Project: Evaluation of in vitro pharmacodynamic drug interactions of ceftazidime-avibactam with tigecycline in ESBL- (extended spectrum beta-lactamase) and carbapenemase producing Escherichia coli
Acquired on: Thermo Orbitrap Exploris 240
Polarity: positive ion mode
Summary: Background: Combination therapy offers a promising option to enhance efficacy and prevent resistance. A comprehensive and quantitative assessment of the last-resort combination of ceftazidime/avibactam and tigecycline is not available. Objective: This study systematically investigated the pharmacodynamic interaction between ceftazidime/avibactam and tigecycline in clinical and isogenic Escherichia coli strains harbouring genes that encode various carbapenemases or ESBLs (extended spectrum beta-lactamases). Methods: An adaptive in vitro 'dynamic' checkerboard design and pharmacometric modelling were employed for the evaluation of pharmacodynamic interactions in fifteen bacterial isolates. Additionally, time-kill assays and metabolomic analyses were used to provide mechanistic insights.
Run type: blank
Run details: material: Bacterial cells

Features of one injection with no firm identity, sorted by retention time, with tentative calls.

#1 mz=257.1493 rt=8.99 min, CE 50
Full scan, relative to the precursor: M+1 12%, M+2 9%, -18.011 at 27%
  87.9212=41
  88.9152=41
  98.0599=50 <C5H8NO+>
  98.0966=100 <C6H12N+>
Annotation: Ion formula probably C12H21N2O4+. Estimated probability 0.54.

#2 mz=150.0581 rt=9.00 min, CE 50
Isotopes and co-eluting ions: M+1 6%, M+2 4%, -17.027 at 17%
  56.0494=100 <C3H6N+ (C2H6O2S lost)>
  61.0104=74 <C2H5S+ (C3H7NO2 lost)>
  104.0528=48 <C4H10NS+ (CH2O2 lost)>
  122.0965=24
  133.0320=21 <C5H9O2S+ (NH3 lost)>
  143.8505=15
Annotation: Likely Methionine, CSCCC(N)C(=O)O (C5H11NO2S, [M+H]+). Estimated probability 0.89.
Structure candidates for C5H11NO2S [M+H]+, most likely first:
- 89% Methionine, CSCCC(N)C(=O)O
- 11% not listed

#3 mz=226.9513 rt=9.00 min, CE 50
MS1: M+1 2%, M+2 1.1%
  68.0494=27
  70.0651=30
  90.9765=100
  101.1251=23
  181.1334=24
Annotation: Unassigned.

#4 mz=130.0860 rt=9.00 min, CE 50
  41.0383=8 <C3H5+ (C3H7NO2 lost)>
  45.9426=9
  56.0497=11 <C3H6N+ (C3H6O2 lost)>
  84.0443=94 <C4H6NO+ (C2H6O lost)>
  84.0806=100 <C5H10N+ (CH2O2 lost)>
  85.0649=8 <C5H9O+ (CH3NO lost)>
  89.0393=8
  130.0863=17 <precursor>
Annotation: Tentatively Pipecolic acid, O=C(O)C1CCCCN1 (C6H11NO2, [M+H]+). Estimated probability 0.69. The spectrum may be mixed.
Structure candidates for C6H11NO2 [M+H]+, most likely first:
- 69% Pipecolic acid, O=C(O)C1CCCCN1
- 31% not listed

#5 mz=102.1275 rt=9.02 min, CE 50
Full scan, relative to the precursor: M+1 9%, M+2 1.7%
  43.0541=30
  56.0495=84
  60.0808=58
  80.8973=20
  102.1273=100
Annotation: Ion formula C6H16N+; adduct and structure open.

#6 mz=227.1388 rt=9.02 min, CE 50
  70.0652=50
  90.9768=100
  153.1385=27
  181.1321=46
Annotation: Ion formula C11H19N2O3+; adduct and structure open. This scan alone may not settle the call. The spectrum may be mixed.

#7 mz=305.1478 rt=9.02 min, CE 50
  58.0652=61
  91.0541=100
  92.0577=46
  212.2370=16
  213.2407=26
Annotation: Not annotated. The spectrum may be mixed.

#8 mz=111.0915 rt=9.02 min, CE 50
  61.8901=15
  70.0652=28 <C4H8N+ (C2H3N lost)>
  111.0917=100 <precursor>
Annotation: Ion formula C6H11N2+; adduct and structure open. This scan alone may not settle the call. Estimated probability 0.98.

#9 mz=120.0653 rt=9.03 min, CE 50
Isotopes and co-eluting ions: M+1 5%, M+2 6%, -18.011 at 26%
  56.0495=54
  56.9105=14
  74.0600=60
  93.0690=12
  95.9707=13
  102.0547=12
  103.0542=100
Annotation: C4H10NO3+; most likely C4H9NO3 as [M+H]+. No structure assigned.

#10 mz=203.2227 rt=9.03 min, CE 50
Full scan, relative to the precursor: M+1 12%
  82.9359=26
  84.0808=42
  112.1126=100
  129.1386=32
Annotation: Likely Spermine, NCCCNCCCCNCCCN (C10H26N4, [M+H]+). Much of the strong signal is not assigned to this ion.

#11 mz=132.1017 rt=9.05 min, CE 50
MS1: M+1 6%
  43.0545=5 <C3H7+ (C3H7NO2 lost)>
  44.0495=17 <C2H6N+ (C4H8O2 lost)>
  56.0495=5 <C3H6N+ (C3H8O2 lost)>
  57.0335=14 <C3H5O+ (C3H9NO lost)>
  69.0697=6 <C5H9+ (CH5NO2 lost)>
  86.0601=7 <C4H8NO+ (C2H6O lost)>
  86.0963=100 <C5H12N+ (CH2O2 lost)>
  91.8829=4
Annotation: [M+H]+ of C6H13NO2; probably Leucine, CC(C)CC(N)C(=O)O or a near isomer. Estimated probability 0.84.
Structure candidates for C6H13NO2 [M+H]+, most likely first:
- 84% Leucine, CC(C)CC(N)C(=O)O
- 16% not listed

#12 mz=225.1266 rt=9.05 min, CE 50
  58.0651=89 <C3H8N+>
  84.0444=100 <C4H6NO+>
  86.0966=93 <C5H12N+>
  168.0683=57 <C5H14NO3S+ (C3H7N lost)>
  169.0271=40
  220.8363=30
Annotation: Ion formula C8H21N2O3S+; adduct and structure open. Likely class: Organic sulfonic acids and derivatives. This scan alone may not settle the call. Estimated probability 0.98. The spectrum may be mixed.
Structure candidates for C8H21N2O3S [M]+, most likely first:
- 30% 3-aminopropyl-dimethyl-(3-sulfopropyl)azanium, C[N+](C)(CCCN)CCCS(=O)(=O)O
- 70% not listed

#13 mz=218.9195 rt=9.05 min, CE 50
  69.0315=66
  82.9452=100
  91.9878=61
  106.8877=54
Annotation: Likely inorganic or metal-containing ion. Estimated probability 0.65.

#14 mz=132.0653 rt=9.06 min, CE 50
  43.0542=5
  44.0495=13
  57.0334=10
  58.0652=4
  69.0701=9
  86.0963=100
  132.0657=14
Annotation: Ion formula C5H10NO3+; adduct and structure open. Much of the strong signal is not assigned to this ion. The spectrum may be mixed.

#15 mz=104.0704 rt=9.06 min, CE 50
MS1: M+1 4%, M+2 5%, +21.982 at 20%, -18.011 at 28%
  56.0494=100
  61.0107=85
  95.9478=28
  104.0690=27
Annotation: Ion formula C4H10NO2+; adduct and structure open.

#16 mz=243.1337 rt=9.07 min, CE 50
  84.0807=100 <C5H10N+>
  98.0965=72 <C6H12N+>
  118.1525=36
  155.1505=39
  226.2534=95
Annotation: Ion formula probably C11H19N2O4+. Estimated probability 0.72. The spectrum may be mixed.
